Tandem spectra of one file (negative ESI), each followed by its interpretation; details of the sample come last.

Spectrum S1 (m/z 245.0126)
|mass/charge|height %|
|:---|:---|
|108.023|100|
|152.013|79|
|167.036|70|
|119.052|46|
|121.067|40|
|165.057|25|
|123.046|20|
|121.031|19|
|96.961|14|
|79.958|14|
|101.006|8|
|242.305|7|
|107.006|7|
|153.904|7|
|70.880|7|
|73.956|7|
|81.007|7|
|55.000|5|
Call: Likely formula C9H10O6S ([M-H]-, ion C9H9O6S-). Estimated probability 0.85. tR 3.3 min. CE 53.
Structure candidates for C9H10O6S [M-H]-, most likely first: 0.23 2-[4-(sulfooxy)phenyl]propanoic acid, CC(C(=O)O)c1ccc(OS(=O)(=O)O)cc1; 0.08 3-(3-Hydroxyphenyl)propionic acid sulfate, O=C(O)CCc1cccc(OS(=O)(=O)O)c1; 0.69 not listed
Peaks: 96.961 = HO4S-; 101.006 = C4H5OS-; 108.023 = C6H4O2-•; 119.052 = C8H7O-; 121.031 = C7H5O2-; 121.067 = C8H9O-; 123.046 = C7H7O2-; 152.013 = C7H4O4-•; 165.057 = C9H9O3- loss of SO3; 167.036 = C8H7O4- loss of CH2O2S

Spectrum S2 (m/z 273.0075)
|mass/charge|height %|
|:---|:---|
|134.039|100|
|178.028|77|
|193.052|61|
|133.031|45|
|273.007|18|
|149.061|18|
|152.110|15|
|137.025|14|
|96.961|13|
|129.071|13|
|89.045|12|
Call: Composition C10H9O7S-; not identified further. Likely class: Cinnamic acids and derivatives. Estimated probability 1.00. tR 3.2 min. CE 53.
Peaks: 96.961 = HO4S-; 137.025 = C7H5O3-; 149.061 = C9H9O2-; 178.028 = C9H6O4-•; 193.052 = C10H9O4- loss of SO3; 273.007 = C10H9O7S- precursor

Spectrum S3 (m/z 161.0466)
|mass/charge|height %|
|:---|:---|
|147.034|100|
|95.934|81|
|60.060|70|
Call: Tentative composition C7H5N4O-. tR 3.1 min. CE 53.

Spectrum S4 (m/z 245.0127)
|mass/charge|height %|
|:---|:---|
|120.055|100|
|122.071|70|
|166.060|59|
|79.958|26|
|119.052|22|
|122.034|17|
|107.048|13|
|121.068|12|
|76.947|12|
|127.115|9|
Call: Tentative composition C9H9O6S-. Some main peaks are unassigned, so the spectrum may be mixed. tR 3.1 min. CE 53.

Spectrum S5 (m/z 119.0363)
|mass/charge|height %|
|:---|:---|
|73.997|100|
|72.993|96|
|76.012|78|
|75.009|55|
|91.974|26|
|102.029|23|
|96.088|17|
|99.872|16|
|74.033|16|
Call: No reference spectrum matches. No formula scored well. tR 3.4 min. CE 53.

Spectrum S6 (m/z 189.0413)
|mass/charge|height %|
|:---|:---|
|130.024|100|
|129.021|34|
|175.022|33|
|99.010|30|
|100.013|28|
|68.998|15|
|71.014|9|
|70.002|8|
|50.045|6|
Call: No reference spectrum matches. No formula scored well. Neutral losses: C2H4O2 to 129.021. tR 3.5 min. CE 53.

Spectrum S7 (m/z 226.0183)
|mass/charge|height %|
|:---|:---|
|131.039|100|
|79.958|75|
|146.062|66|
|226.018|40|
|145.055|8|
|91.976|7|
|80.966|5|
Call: Likely calcium adduct ion: CaC11H8NO2-. Estimated probability 0.77. tR 3.3 min. CE 53.

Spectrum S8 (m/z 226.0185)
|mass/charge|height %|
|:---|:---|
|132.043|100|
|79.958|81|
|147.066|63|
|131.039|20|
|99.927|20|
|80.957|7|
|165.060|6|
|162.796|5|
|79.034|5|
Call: Likely calcium adduct ion: CaC11H8NO2-. A better scan would help confirm this. Estimated probability 0.75. tR 3.4 min. CE 53.

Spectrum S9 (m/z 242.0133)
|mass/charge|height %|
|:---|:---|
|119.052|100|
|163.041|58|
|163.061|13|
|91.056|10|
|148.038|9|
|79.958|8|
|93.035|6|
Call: Tentative composition C9H8NO5S-. Estimated probability 0.67. tR 3.2 min. CE 53.
Structure candidates for C9H9NO5S [M-H]-, most likely first: 0.08 [4-(3-amino-3-oxoprop-1-enyl)phenyl] hydrogen sulfate, NC(=O)C=Cc1ccc(OS(=O)(=O)O)cc1 (in silico); 0.06 NS(=O)(=O)Oc1ccc(C=CC(=O)O)cc1 (in silico); 0.03 [3-(3-amino-3-oxoprop-1-enyl)phenyl] hydrogen sulfate, NC(=O)C=Cc1cccc(OS(=O)(=O)O)c1; 0.83 not listed
Peaks: 91.056 = C7H7-; 93.035 = C6H5O-; 119.052 = C8H7O-; 163.041 = C9H7O3- loss of HNO2S

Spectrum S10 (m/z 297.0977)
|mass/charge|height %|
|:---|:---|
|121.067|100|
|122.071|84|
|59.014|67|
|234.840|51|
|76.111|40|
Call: Tentative composition C14H17O7-. Some main peaks are unassigned, so the spectrum may be mixed. tR 3.3 min. CE 53.

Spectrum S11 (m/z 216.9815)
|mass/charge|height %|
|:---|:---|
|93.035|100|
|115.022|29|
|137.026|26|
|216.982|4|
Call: Tentative composition C7H5O6S-. Likely class: Organic sulfuric acids and derivatives. Estimated probability 0.82. The spectrum may be mixed. tR 3.3 min. CE 53.
Peaks: 93.035 = C6H5O-; 137.026 = C7H5O3- loss of SO3; 216.982 = C7H5O6S- precursor

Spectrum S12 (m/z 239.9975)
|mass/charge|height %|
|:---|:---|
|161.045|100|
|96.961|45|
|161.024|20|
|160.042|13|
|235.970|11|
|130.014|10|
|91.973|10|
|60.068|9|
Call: Composition C9H6NO5S-; not identified further. A better scan would help confirm this. Some main peaks are unassigned, so the spectrum may be mixed. tR 3.1 min. CE 53.

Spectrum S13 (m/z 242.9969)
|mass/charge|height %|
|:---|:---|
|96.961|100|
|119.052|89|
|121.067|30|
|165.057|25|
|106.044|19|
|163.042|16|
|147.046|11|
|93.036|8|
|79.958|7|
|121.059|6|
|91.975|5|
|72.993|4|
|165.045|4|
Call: Composition C9H7O6S-; not identified further. A better scan would help confirm this. tR 2.9 min. CE 53.

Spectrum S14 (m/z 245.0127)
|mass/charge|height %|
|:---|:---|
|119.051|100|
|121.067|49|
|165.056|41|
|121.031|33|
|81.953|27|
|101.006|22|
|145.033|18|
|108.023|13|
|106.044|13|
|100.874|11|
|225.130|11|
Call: Tentative composition C9H9O6S-. A better scan would help confirm this. Estimated probability 0.71. tR 3.2 min. CE 53.
Structure candidates for C9H10O6S [M-H]-, most likely first: 0.28 3-(3-Hydroxyphenyl)propionic acid sulfate, O=C(O)CCc1cccc(OS(=O)(=O)O)c1; 0.72 not listed
Peaks: 101.006 = C4H5OS-; 108.023 = C6H4O2-•; 119.051 = C8H7O-; 145.033 = C6H9O2S- loss of C3O4; 165.056 = C9H9O3- loss of SO3

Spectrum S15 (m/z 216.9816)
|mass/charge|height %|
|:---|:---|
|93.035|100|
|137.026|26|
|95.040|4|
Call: Tentative composition C7H5O6S-. Likely class: Organic sulfuric acids and derivatives. Estimated probability 0.80. tR 3.4 min. CE 53.
Structure candidates for C7H6O6S [M-H]-, most likely first: 0.11 4-Hydroxybenzoic acid sulfate, O=C(O)c1ccc(OS(=O)(=O)O)cc1; 0.10 3-Hydroxybenzoic acid sulfate, O=C(O)c1cccc(OS(=O)(=O)O)c1; 0.79 not listed
Peaks: 93.035 = C6H5O-; 137.026 = C7H5O3- loss of SO3

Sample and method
Organism: Rattus norvegicus
Mass spectrometer: Thermo Q Exactive Orbitrap
Study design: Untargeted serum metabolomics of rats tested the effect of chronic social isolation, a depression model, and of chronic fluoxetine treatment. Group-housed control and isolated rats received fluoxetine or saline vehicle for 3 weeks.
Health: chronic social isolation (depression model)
Treatment: fluoxetine
Dose: 15 mg/kg/day
Material: serum
Time: 3 weeks treatment
Data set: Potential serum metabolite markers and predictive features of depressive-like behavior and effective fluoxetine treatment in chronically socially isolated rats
